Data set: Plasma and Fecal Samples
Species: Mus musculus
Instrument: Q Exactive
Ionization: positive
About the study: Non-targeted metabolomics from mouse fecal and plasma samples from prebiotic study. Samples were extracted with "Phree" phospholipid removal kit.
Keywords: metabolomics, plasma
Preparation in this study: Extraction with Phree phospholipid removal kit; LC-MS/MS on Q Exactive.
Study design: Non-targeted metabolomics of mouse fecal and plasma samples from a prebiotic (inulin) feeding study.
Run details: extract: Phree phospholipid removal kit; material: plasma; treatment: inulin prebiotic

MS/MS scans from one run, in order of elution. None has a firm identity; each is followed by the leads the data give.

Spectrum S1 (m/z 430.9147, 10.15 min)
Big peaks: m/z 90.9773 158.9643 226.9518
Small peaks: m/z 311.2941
Probably not a sample metabolite as such: salt cluster ion, C6H6O12Na7+.

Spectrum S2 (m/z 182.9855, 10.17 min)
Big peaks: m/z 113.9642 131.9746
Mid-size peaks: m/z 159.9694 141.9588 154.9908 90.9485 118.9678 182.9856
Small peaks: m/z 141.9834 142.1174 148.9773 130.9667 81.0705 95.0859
Reads as inorganic or metal-containing ion.

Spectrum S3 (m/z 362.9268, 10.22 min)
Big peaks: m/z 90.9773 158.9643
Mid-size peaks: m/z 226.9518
Reads as inorganic or metal-containing ion.

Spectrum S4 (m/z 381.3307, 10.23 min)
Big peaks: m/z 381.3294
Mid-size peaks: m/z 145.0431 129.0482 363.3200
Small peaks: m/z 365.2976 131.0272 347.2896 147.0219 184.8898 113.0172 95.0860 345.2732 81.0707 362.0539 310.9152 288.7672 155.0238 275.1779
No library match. No formula scored well. Precursor loses H2O to 363.3200. Low-mass fragments fit 95.0860 C7H11+, 81.0707 C6H9+.

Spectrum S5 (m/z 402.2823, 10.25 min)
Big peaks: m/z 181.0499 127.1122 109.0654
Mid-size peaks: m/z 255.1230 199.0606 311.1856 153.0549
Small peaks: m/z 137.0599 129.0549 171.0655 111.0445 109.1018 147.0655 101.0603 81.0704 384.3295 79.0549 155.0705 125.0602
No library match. No formula scored well. Low-mass fragments fit 153.0549 C8H9O3+, 127.1122 C8H15O+, 109.0654 C7H9O+.

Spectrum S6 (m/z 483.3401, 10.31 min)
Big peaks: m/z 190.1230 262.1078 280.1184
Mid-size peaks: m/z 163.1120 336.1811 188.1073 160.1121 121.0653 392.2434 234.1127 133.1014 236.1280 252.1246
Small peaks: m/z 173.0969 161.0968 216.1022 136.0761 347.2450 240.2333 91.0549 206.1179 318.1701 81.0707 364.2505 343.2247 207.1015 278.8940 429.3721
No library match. No formula scored well. Low-mass fragments fit 163.1120 C11H15O+, 160.1121 C11H14N+, 133.1014 C10H13+, 121.0653 C8H9O+.

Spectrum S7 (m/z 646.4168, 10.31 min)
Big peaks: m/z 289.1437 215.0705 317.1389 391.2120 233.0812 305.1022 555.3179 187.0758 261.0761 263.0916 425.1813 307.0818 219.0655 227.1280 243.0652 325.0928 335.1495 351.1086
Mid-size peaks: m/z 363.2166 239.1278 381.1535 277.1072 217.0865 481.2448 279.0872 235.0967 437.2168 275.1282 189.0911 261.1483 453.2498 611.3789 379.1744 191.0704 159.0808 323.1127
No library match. No formula scored well. Precursor loses H2O + NH3 to 611.3789.

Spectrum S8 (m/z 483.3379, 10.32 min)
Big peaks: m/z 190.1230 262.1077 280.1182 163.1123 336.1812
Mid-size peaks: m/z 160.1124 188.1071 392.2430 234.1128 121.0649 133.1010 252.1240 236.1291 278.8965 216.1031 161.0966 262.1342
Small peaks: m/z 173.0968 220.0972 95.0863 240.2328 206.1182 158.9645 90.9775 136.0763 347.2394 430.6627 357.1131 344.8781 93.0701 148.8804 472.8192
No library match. No formula scored well. Low-mass fragments fit 163.1123 C11H15O+, 160.1124 C11H14N+, 133.1010 C10H13+, 121.0649 C8H9O+.

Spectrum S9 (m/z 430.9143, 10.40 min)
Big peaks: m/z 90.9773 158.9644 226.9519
Probably not a sample metabolite as such: salt cluster ion, C6H6O12Na7+.

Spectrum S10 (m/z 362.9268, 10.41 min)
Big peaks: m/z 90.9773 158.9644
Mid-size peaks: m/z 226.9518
Reads as inorganic or metal-containing ion.

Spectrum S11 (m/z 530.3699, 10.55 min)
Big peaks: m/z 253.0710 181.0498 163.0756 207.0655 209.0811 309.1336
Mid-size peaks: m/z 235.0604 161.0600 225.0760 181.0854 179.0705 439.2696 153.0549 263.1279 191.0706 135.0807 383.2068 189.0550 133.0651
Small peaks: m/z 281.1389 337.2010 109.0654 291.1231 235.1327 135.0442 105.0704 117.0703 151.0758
Ion C28H52NO8+, likely [M+NH4]+ of C28H48O8; structure open.
Assigned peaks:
  133.0651: C9H9O+
  135.0807: C9H11O+
  153.0549: C8H9O3+
  161.0600: C10H9O2+
  163.0756: C10H11O2+
  179.0705: C10H11O3+
  181.0498: C9H9O4+
  189.0550: C11H9O3+
  191.0706: C11H11O3+
  207.0655: C11H11O4+
  209.0811: C11H13O4+
  225.0760: C11H13O5+
  235.0604: C12H11O5+
  253.0710: C12H13O6+
  263.1279: C15H19O4+
  281.1389: C15H21O5+

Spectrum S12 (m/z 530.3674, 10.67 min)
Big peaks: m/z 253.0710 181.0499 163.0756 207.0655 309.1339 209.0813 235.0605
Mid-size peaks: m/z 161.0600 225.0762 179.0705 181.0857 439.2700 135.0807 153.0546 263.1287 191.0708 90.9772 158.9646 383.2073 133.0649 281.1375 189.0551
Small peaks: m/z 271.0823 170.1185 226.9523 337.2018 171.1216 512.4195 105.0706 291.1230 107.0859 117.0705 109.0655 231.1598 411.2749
Ion C28H52NO8+, likely [M+NH4]+ of C28H48O8; structure open.
Assigned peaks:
  133.0649: C9H9O+
  135.0807: C9H11O+
  153.0546: C8H9O3+
  161.0600: C10H9O2+
  163.0756: C10H11O2+
  170.1185: C9H16NO2+
  179.0705: C10H11O3+
  181.0499: C9H9O4+
  181.0857: C10H13O3+
  189.0551: C11H9O3+
  191.0708: C11H11O3+
  207.0655: C11H11O4+
  209.0813: C11H13O4+
  225.0762: C11H13O5+
  235.0605: C12H11O5+
  253.0710: C12H13O6+
  263.1287: C15H19O4+
  271.0823: C12H15O7+

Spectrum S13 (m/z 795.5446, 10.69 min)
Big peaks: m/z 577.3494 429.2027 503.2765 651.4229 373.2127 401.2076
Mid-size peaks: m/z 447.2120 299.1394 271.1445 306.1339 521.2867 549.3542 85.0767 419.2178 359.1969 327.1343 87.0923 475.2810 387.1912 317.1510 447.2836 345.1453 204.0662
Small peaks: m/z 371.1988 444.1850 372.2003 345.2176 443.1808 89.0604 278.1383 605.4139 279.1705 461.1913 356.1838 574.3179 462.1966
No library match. No formula scored well. Low-mass fragments fit 87.0923 C4H11N2+, 85.0767 C4H9N2+.

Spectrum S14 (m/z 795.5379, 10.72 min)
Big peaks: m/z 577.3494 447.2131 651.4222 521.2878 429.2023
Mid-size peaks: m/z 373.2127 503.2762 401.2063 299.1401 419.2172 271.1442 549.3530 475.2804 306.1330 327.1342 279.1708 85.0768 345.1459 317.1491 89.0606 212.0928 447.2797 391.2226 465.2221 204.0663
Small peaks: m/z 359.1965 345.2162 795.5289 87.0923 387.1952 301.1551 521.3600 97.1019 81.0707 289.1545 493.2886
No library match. No formula scored well. Low-mass fragments fit 89.0606 C4H9O2+, 85.0768 C4H9N2+.

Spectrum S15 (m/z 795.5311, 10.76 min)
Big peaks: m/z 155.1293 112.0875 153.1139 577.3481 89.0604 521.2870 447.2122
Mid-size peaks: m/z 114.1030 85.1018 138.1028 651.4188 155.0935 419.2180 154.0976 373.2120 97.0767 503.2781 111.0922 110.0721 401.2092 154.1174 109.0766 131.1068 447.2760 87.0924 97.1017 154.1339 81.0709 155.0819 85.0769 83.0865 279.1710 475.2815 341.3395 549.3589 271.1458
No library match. No formula scored well. Low-mass fragments fit 155.1293 C7H15N4+, 155.0935 C6H11N4O+, 155.0819 C7H11N2O2+, 154.1339 C8H16N3+, 154.0976 C7H12N3O+, 153.1139 C7H13N4+, 138.1028 C7H12N3+, 131.1068 C7H15O2+, 114.1030 C5H12N3+, 112.0875 C5H10N3+, 111.0922 C6H11N2+, 109.0766 C6H9N2+, 97.1017 C7H13+, 97.0767 C5H9N2+, 89.0604 C4H9O2+, 87.0924 C4H11N2+, 85.1018 C6H13+, 85.0769 C4H9N2+.

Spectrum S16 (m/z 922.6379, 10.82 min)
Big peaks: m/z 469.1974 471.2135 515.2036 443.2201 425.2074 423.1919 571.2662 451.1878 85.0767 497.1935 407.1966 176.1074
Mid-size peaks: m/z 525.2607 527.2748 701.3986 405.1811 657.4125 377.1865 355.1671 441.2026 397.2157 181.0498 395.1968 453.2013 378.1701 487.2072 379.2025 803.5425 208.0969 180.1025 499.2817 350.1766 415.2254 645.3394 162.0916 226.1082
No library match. No formula scored well. Low-mass fragments fit 85.0767 C4H9N2+.
